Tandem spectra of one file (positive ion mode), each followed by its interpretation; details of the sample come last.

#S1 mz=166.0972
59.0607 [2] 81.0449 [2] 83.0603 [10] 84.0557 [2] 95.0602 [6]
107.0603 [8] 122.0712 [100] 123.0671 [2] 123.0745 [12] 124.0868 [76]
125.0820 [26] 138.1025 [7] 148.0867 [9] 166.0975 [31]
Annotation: Precursor loses C2H2O to 124.0868. C8H12N3O+; most likely C8H11N3O as [M+H]+. No structure assigned. Confidence 0.89. RT 683 s.
Structure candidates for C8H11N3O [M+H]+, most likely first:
N-[(2-methylpyrimidin-4-yl)methyl]acetamide, CC(=O)NCc1ccnc(C)n1 0.05
CC(=O)Cc1cnc(C)nc1N (in silico) 0.05
Cc1ncc(CCC=O)c(N)n1 (in silico) 0.03
something else 0.87

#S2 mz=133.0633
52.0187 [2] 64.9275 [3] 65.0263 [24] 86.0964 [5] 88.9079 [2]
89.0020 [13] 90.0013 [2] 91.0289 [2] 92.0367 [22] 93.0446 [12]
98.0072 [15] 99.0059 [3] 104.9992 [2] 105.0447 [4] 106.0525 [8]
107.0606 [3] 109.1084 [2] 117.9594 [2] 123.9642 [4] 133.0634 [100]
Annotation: Precursor loses HCN to 106.0525. Formula: undetermined. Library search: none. RT 677 s.

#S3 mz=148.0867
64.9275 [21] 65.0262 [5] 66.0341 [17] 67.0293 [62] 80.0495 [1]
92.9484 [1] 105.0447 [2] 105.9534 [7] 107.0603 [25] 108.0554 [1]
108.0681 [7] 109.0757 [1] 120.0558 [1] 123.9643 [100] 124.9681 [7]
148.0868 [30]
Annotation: Tentative composition C8H10N3+. RT 674 s.

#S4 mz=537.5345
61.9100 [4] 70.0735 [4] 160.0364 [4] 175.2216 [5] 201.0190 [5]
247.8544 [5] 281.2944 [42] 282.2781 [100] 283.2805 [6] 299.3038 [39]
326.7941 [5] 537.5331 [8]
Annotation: [M+H]+ of C34H68N2O2; a weak lead is N-[2-(hexadecanoylamino)ethyl]hexadecanamide, CCCCCCCCCCCCCCCC(=O)NCCNC(=O)CCCCCCCCCCCCCCC or something close to it. This scan alone may not settle the call. Confidence 0.64. RT 693 s.
Structure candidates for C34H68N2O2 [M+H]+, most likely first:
N-[2-(hexadecanoylamino)ethyl]hexadecanamide, CCCCCCCCCCCCCCCC(=O)NCCNC(=O)CCCCCCCCCCCCCCC 0.64
2-hexyl-N-[2-(2-hexyldecanoylamino)ethyl]decanamide, CCCCCCCCC(CCCCCC)C(=O)NCCNC(=O)C(CCCCCC)CCCCCCCC 0.09
something else 0.27

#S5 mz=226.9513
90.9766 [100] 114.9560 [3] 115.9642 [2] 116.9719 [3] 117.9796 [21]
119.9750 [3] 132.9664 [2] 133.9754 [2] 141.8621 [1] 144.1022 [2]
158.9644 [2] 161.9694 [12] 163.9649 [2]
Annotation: Reads as inorganic or metal-containing ion. Confidence 0.80. RT 647 s.

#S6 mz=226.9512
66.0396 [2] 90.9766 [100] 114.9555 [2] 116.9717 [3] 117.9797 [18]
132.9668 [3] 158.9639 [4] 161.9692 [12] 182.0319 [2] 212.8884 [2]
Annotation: Reads as inorganic or metal-containing ion. Confidence 0.80. RT 683 s.

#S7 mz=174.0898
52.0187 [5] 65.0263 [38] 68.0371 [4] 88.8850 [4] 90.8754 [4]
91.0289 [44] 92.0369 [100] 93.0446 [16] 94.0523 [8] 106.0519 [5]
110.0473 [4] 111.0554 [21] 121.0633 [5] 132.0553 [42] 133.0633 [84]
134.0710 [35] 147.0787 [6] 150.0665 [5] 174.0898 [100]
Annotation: Formula: undetermined. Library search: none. RT 679 s.

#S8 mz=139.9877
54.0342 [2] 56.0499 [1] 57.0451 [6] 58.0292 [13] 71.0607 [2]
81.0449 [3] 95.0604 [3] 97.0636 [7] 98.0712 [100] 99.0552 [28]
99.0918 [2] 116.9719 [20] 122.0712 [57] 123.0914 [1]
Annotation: Reads as inorganic or metal-containing ion. This scan alone may not settle the call. Confidence 0.78. RT 669 s.

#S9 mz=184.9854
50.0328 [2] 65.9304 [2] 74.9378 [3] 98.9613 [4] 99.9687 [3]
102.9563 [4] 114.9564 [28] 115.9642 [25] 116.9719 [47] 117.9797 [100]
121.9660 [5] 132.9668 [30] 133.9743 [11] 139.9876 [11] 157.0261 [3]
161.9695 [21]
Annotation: Reads as inorganic or metal-containing ion. Confidence 0.80. RT 659 s.

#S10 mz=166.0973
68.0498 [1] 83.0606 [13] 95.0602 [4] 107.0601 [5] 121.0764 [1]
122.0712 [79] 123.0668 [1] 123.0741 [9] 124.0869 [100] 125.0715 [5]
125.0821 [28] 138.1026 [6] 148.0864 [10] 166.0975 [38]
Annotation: Precursor loses H2O to 148.0864, C2H2O to 124.0869. C8H12N3O+; most likely C8H11N3O as [M+H]+. No structure assigned. Confidence 0.89. RT 653 s.
Structure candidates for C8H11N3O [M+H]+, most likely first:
N-[(2-methylpyrimidin-4-yl)methyl]acetamide, CC(=O)NCc1ccnc(C)n1 0.05
CC(=O)Cc1cnc(C)nc1N (in silico) 0.05
Cc1ncc(CCC=O)c(N)n1 (in silico) 0.03
something else 0.87

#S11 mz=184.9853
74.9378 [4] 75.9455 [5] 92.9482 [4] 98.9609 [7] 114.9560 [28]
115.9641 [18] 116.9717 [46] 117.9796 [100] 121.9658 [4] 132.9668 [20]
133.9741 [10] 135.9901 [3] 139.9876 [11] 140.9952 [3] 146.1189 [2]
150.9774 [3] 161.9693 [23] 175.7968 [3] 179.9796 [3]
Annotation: Reads as inorganic or metal-containing ion. Confidence 0.80. RT 689 s.

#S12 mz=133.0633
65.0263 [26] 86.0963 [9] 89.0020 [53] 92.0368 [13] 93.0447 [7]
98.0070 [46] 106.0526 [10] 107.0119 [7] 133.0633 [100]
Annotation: Precursor loses HCN to 106.0526. Formula: undetermined. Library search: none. RT 646 s.

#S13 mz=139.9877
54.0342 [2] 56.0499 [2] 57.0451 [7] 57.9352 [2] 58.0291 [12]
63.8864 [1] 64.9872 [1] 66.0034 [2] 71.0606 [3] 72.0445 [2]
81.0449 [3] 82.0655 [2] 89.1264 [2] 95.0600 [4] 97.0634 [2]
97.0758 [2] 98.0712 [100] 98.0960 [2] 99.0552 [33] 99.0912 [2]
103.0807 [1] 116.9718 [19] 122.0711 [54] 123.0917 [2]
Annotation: Formula: undetermined. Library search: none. RT 700 s.

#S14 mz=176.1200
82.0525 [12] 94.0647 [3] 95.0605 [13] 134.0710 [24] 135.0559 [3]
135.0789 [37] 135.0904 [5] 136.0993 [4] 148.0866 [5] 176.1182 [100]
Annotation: C10H14N3+; most likely C10H13N3 as [M+H]+. No structure assigned. Confidence 0.90. RT 703 s.

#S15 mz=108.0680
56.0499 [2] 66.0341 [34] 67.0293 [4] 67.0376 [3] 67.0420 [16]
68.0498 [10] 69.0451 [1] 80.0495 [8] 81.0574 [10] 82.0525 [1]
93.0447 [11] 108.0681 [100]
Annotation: Precursor loses HCN to 81.0574. Formula: undetermined. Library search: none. RT 659 s.

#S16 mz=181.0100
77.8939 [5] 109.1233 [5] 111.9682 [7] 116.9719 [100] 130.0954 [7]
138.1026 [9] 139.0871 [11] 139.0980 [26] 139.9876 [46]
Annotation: Reads as inorganic or metal-containing ion. Confidence 0.80. RT 702 s.

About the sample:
Species: Homo sapiens
Mass spectrometer: Q Exactive
Study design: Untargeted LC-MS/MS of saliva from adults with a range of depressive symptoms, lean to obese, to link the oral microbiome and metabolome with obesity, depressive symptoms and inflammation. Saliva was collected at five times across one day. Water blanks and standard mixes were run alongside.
Time: 19:00 h
Material: saliva
Extract: 80% methanol
Dataset: SEED - Saliva Dataset
